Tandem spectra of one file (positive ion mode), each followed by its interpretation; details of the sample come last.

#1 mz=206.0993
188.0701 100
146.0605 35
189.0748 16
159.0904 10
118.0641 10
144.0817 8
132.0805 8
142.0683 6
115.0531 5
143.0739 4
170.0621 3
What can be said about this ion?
Fragments with one fitting formula: 144.0817 C10H10N+, 132.0805 C9H10N+. RT 86 s.

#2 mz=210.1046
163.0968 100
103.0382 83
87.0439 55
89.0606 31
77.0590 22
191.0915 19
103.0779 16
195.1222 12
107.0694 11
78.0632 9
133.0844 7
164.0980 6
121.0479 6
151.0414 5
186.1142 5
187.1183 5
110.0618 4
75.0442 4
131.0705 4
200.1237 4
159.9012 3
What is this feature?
Unknown. RT 53 s.

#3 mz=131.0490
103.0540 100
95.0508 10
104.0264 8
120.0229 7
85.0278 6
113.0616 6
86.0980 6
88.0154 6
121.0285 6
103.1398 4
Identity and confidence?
Losses from the precursor: CO to 103.0540. C9H7O+; most likely C9H6O as [M+H]+. No structure assigned. This scan alone may not settle the call. Confidence 0.86. RT 45 s.
Possible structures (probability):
  Cinnamic acid, O=C(O)C=Cc1ccccc1 as [M+H-H2O]+ 0.13
  2H-cyclopropa[g][1]benzofuran, C1=c2ccc3c(c21)OCC=3 as [M+H]+ 0.04
  none of these 0.83

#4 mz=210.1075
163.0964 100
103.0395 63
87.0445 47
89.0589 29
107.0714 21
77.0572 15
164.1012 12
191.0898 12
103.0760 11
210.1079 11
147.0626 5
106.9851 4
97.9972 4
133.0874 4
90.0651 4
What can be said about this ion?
Fragments with one fitting formula: 103.0395 C4H7O3+, 89.0589 C4H9O2+. RT 61 s.

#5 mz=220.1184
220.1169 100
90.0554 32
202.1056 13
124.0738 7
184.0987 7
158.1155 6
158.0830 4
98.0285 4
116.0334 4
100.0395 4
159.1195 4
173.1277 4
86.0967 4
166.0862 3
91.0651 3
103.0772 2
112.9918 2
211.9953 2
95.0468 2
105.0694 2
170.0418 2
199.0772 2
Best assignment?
Losses from the precursor: 3 H2O to 166.0862. Tentatively pantothenic acid, CC(C)(CO)C(O)C(=O)NCCC(=O)O (C9H17NO5, [M+H]+). RT 49 s.

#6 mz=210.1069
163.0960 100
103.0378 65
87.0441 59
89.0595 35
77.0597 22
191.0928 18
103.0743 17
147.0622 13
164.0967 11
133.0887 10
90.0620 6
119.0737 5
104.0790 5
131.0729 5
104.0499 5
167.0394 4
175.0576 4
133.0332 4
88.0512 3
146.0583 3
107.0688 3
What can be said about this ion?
Fragments with one fitting formula: 77.0597 C3H9O2+. RT 57 s.

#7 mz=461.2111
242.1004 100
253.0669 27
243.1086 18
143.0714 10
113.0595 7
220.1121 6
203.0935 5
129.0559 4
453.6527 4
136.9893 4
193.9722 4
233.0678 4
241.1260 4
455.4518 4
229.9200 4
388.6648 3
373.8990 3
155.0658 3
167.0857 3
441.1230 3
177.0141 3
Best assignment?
Ion formula C18H34N2NaO10+; adduct and structure open. This scan alone may not settle the call. Confidence 0.91. RT 52 s.

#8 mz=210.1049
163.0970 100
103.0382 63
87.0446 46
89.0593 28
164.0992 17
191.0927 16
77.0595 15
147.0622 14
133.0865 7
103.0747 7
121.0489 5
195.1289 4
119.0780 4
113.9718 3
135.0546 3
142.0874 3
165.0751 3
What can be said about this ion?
Fragments with one fitting formula: 133.0865 C6H13O3+. RT 56 s.

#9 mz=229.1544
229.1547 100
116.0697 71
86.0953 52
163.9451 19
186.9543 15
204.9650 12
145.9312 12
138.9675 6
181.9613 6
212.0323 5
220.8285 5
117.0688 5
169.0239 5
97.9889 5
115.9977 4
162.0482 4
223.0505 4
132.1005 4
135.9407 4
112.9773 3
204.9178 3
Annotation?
C11H21N2O3+; most likely C11H20N2O3 as [M+H]+. No structure assigned. RT 99 s.

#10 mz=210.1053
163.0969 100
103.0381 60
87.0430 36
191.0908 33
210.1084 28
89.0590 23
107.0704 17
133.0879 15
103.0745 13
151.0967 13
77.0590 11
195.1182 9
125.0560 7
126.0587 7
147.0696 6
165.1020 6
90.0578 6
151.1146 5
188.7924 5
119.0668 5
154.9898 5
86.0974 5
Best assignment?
No annotation. RT 51 s.

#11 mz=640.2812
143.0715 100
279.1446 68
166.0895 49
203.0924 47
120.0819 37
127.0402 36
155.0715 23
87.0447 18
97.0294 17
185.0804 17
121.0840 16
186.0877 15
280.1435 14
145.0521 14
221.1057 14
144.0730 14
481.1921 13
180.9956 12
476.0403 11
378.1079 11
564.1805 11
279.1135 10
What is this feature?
Tentative composition C27H46NO16+. This scan alone may not settle the call. RT 43 s.

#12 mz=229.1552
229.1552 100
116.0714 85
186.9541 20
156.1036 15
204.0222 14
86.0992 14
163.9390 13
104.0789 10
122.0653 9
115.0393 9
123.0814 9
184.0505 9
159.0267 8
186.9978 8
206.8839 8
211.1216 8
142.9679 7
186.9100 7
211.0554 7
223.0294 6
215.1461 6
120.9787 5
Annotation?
Ion formula C11H21N2O3+; adduct and structure open. This scan alone may not settle the call. RT 96 s.

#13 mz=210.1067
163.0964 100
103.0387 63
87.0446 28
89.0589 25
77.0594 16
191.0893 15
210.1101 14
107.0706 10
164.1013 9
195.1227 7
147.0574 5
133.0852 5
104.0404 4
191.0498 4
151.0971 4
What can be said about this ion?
Fragments with one fitting formula: 103.0387 C4H7O3+, 77.0594 C3H9O2+. RT 55 s.

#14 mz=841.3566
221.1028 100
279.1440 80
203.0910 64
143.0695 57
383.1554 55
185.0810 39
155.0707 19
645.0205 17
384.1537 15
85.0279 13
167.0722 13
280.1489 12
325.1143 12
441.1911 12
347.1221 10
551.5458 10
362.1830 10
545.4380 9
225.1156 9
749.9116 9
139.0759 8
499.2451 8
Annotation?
Fragments: 383.1554 C15H27O11+, 279.1440 C12H23O7+, 221.1028 C9H17O6+, 203.0910 C9H15O5+, 185.0810 C9H13O4+, 143.0695 C7H11O3+. C33H61O24+; most likely C33H60O24 as [M+H]+. No structure assigned. Confidence 0.73. RT 103 s.

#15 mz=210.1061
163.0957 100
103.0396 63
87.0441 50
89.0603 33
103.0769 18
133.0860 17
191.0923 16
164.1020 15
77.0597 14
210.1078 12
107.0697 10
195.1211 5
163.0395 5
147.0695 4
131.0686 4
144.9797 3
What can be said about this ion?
Fragments with one fitting formula: 107.0697 C4H11O3+. RT 52 s.

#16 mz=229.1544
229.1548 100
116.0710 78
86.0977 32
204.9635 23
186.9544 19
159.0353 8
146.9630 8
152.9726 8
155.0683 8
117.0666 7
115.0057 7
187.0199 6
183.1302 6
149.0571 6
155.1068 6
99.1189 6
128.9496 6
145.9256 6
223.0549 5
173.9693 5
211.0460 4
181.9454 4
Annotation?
[M+H]+ of C11H20N2O3; a weak lead is H-Ile-Pro-OH, CCC(C)C(N)C(=O)N1CCCC1C(=O)O or something close to it. RT 97 s.

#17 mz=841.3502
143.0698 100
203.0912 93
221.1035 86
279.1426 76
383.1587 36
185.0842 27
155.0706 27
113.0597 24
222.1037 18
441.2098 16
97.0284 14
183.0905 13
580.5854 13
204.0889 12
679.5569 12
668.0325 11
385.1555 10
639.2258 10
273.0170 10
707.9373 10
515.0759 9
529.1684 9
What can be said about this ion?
Main product ions: 279.1426 C12H23O7+, 203.0912 C9H15O5+, 155.0706 C8H11O3+, 143.0698 C7H11O3+. C33H61O24+; most likely C33H60O24 as [M+H]+. No structure assigned. Confidence 0.71. RT 102 s.

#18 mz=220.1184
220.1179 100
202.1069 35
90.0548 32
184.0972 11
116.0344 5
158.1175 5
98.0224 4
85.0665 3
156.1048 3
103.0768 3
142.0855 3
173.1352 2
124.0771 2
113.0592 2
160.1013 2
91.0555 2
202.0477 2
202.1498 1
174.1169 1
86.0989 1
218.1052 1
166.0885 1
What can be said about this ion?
Losses from the precursor: H2O to 202.1069, 2 H2O to 184.0972. [M+H]+ of C9H17NO5, probably pantothenic acid, CC(C)(CO)C(O)C(=O)NCCC(=O)O. Confidence 0.82. RT 50 s.
Possible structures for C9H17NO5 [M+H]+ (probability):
  pantothenic acid, CC(C)(CO)C(O)C(=O)NCCC(=O)O 0.82
  none of these 0.18

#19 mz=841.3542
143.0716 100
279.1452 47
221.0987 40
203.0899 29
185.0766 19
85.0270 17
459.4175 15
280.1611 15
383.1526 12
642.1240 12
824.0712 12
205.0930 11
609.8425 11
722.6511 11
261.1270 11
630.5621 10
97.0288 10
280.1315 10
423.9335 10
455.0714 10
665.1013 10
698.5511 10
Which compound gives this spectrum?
Tentative composition C33H61O24+. This scan alone may not settle the call. RT 99 s.

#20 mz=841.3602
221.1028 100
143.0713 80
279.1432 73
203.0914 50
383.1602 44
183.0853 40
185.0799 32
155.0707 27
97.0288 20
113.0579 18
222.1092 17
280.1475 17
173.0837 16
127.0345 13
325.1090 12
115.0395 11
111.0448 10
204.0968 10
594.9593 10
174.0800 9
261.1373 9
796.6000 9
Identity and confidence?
C33H61O24+; most likely C33H60O24 as [M+H]+. No structure assigned. Confidence 0.73. RT 104 s.

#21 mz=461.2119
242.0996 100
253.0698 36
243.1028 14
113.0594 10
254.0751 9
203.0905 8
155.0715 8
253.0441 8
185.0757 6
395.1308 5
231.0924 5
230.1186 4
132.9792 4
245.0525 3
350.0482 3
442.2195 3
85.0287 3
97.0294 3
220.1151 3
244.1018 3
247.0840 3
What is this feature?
Tentative composition C18H34N2NaO10+. This scan alone may not settle the call. Confidence 0.83. RT 52 s.

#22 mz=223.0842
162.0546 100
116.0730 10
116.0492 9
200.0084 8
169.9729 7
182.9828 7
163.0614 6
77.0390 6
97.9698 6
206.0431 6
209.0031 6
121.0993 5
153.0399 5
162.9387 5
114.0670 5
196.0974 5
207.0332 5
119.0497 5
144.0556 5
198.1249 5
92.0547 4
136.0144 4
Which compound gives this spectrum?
Fragments with one fitting formula: 116.0492 C8H6N+, 77.0390 C6H5+. RT 36 s.

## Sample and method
Sample origin: Homo sapiens
Acquired on: maXis
Study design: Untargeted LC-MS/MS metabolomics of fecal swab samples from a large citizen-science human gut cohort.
Material: feces
Extract: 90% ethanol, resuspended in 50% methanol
Clinical group: unhealthy (not otherwise specified)
Project: AmericanGut3K dataset
